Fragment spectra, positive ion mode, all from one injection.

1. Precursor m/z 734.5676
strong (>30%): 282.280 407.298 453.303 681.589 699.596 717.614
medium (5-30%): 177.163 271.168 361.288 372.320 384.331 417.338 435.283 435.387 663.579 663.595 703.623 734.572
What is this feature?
Ion formula probably C40H81NO8P+. Much of the strong signal is not assigned to this ion. It comes off at 8.8 min.

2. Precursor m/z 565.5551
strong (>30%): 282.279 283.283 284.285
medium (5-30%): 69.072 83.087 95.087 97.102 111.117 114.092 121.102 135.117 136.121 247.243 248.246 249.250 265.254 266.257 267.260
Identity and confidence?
Possibly a dimer of the ion at 283.283. Small ions: 135.117 C10H15+, 121.102 C9H13+, 114.092 C6H12NO+, 111.117 C8H15+, 97.102 C7H13+. It comes off at 8.8 min.

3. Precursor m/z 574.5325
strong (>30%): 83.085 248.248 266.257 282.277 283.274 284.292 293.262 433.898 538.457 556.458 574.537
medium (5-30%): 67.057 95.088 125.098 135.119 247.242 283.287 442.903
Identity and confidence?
Small ions: 83.085 C6H11+. It comes off at 8.8 min.

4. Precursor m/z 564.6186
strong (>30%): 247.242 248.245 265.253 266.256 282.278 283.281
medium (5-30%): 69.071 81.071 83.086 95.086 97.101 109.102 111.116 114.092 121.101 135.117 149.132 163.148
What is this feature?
Small ions: 163.148 C12H19+, 149.132 C11H17+, 135.117 C10H15+, 121.101 C9H13+, 114.092 C6H12NO+, 109.102 C8H13+, 97.101 C7H13+, 95.086 C7H11+, 83.086 C6H11+, 81.071 C6H9+. It comes off at 8.8 min.

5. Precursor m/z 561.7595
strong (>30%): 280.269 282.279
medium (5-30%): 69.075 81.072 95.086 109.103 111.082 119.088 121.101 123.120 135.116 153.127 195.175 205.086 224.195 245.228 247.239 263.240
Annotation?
Small ions: 121.101 C9H13+, 95.086 C7H11+. It comes off at 8.8 min.

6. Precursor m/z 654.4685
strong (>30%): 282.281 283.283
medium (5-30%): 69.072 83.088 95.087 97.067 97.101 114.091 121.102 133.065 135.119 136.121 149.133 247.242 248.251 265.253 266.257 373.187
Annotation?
Small ions: 149.133 C11H17+, 121.102 C9H13+, 97.101 C7H13+. It comes off at 8.8 min.

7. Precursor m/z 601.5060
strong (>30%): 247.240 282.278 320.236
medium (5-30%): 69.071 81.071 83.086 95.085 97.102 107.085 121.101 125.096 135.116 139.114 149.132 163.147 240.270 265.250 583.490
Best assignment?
Ion formula probably C36H70KN2O2+. This ion alone may not settle the call. Confidence 0.89. It comes off at 8.8 min.
Peak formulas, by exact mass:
  282.278 C18H36NO+
  240.270 C16H34N+
  163.147 C12H19+
  149.132 C11H17+
  135.116 C10H15+
  125.096 C8H13O+
  121.101 C9H13+
  107.085 C8H11+
  97.102 C7H13+
  95.085 C7H11+
  83.086 C6H11+
  81.071 C6H9+

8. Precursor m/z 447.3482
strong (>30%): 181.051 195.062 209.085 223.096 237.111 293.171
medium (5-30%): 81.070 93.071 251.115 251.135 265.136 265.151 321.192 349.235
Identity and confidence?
Small ions: 93.071 C7H9+, 81.070 C6H9+. It comes off at 8.8 min.

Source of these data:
Source given for the study: unidentified soil organisms
Mass spectrometer: TripleTOF 5600
This injection: material: soil; method: positive mode, TripleTOF 5600
Study: Nitrogen deposition soil samples
MassIVE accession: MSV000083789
